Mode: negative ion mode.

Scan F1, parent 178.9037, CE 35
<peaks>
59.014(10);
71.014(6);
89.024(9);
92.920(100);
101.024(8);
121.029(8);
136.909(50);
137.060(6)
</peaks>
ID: No confident match or formula. The spectrum may be mixed. Eluted at 0.1 min.

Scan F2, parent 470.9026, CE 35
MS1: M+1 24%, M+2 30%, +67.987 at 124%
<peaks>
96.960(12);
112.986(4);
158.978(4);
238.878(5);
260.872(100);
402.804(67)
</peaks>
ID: Reads as inorganic or metal-containing ion. Eluted at 0.7 min.

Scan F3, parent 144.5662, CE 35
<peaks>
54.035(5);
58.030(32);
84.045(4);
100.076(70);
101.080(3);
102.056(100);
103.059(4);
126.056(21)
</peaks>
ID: Not annotated. Eluted at 1.7 min.

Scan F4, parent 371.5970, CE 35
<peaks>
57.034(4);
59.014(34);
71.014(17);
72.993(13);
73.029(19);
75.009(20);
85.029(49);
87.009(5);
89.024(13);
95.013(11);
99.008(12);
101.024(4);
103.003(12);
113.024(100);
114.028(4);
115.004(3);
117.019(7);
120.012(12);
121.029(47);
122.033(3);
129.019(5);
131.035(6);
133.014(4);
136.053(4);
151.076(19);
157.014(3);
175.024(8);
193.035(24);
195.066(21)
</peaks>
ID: By mass alone: 151.076 C9H11O2-, 131.035 C5H7O4-, 129.019 C5H5O4-, 117.019 C4H5O4-, 113.024 C5H5O3-, 103.003 C3H3O4-, 99.008 C4H3O3-, 95.013 C5H3O2-, 89.024 C3H5O3-, 87.009 C3H3O3-, 85.029 C4H5O2-, 75.009 C2H3O3-, 73.029 C3H5O2-, 72.993 C2HO3-, 71.014 C3H3O2-, 59.014 C2H3O2-. Possible markers: 113.024 (hexuronic acid or hexose fragment). Eluted at 5.9 min.

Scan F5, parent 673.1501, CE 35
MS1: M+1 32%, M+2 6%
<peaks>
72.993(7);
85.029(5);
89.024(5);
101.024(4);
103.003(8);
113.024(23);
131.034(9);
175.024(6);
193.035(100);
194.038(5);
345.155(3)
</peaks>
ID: By mass alone: 131.034 C5H7O4-, 113.024 C5H5O3-, 103.003 C3H3O4-, 85.029 C4H5O2-, 72.993 C2HO3-. Possible markers: 113.024 (hexuronic acid or hexose fragment). Eluted at 6.0 min.

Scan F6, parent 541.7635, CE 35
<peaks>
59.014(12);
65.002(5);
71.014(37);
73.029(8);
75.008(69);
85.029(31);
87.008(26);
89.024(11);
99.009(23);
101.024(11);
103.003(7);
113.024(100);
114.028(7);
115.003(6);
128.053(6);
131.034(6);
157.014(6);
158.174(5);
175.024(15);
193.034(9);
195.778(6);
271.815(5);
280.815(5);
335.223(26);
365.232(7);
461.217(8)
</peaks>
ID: By mass alone: 157.014 C6H5O5-, 131.034 C5H7O4-, 115.003 C4H3O4-, 113.024 C5H5O3-, 103.003 C3H3O4-, 101.024 C4H5O3-, 99.009 C4H3O3-, 89.024 C3H5O3-, 87.008 C3H3O3-, 85.029 C4H5O2-, 75.008 C2H3O3-, 73.029 C3H5O2-, 71.014 C3H3O2-, 59.014 C2H3O2-. Possible markers: 113.024 (hexuronic acid or hexose fragment). Eluted at 7.1 min.

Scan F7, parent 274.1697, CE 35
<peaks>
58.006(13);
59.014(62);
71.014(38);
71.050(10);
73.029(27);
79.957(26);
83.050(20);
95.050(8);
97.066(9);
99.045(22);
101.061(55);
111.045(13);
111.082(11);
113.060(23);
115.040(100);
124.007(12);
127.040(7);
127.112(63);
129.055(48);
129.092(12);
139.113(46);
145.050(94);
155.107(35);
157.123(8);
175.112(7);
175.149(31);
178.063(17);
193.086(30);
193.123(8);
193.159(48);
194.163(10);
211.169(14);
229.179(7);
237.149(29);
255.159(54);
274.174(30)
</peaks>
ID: By mass alone: 139.113 C9H15O-, 127.112 C8H15O-, 111.082 C7H11O-, 97.066 C6H9O-, 95.050 C6H7O-, 83.050 C5H7O-, 73.029 C3H5O2-, 71.050 C4H7O-, 71.014 C3H3O2-, 59.014 C2H3O2-. Eluted at 7.1 min.

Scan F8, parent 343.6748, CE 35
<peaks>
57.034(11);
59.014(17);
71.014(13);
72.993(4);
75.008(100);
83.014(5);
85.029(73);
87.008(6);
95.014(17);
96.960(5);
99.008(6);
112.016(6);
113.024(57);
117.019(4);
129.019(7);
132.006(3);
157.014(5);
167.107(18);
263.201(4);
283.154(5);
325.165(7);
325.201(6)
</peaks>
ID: By mass alone: 129.019 C5H5O4-, 113.024 C5H5O3-, 99.008 C4H3O3-, 95.014 C5H3O2-, 87.008 C3H3O3-, 85.029 C4H5O2-, 75.008 C2H3O3-, 71.014 C3H3O2-, 59.014 C2H3O2-, 57.034 C3H5O-. Possible markers: 113.024 (hexuronic acid or hexose fragment). Eluted at 7.5 min.

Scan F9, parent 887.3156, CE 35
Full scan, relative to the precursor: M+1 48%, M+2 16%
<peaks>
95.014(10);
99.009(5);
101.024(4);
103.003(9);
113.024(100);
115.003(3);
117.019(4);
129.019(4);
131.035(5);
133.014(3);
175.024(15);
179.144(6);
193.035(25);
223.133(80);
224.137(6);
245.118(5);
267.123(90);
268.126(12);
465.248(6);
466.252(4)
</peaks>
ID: Ion formula probably C40H55O22-. Eluted at 7.6 min.
Annotated peaks: 95.014: C5H3O2-; 99.009: C4H3O3-; 101.024: C4H5O3-; 103.003: C3H3O4-; 113.024: C5H5O3-; 131.035: C5H7O4-; 175.024: C6H7O6-; 179.144: C12H19O-; 193.035: C6H9O7-; 223.133: C13H19O3-; 245.118: C15H17O3-; 267.123: C14H19O5-; 465.248: C25H37O8-

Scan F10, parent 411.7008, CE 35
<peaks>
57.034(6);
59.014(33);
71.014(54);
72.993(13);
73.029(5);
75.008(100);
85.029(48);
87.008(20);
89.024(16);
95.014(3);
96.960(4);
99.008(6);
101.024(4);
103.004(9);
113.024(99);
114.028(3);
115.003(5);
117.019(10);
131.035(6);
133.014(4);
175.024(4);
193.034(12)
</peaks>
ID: By mass alone: 131.035 C5H7O4-, 117.019 C4H5O4-, 113.024 C5H5O3-, 103.004 C3H3O4-, 99.008 C4H3O3-, 89.024 C3H5O3-, 87.008 C3H3O3-, 85.029 C4H5O2-, 75.008 C2H3O3-, 72.993 C2HO3-, 71.014 C3H3O2-, 59.014 C2H3O2-, 57.034 C3H5O-. Possible markers: 113.024 (hexuronic acid or hexose fragment), 89.024 (lactate). Eluted at 7.7 min.

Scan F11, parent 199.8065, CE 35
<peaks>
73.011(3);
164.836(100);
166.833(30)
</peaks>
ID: Reads as inorganic or metal-containing ion. Eluted at 8.4 min.

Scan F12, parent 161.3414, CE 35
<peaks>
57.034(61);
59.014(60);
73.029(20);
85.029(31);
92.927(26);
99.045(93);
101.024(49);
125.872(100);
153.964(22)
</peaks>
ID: No annotation. Eluted at 10.4 min.

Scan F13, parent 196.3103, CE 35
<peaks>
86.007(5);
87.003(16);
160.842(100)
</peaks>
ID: Reads as inorganic or metal-containing ion. A better scan would help confirm this. Eluted at 10.6 min.

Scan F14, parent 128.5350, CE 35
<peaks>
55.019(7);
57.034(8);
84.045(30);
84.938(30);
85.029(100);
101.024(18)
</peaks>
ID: No annotation. Eluted at 11.8 min.

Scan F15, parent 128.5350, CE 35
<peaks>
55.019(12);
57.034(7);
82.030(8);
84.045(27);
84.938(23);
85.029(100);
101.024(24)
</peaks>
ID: Unassigned. Eluted at 12.2 min.

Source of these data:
Instrument: Thermo Orbitrap Exploris 480
Preparation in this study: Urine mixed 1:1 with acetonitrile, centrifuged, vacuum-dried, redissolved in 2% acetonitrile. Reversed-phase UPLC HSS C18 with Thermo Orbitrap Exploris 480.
Run type: pooled QC
Sample: material: Urine; sample source: Solvent Mixture; chromatography: Reversed phase; ACQUITY UPLC HSS C18 (100 x 2.1mm,1.8um)
Project: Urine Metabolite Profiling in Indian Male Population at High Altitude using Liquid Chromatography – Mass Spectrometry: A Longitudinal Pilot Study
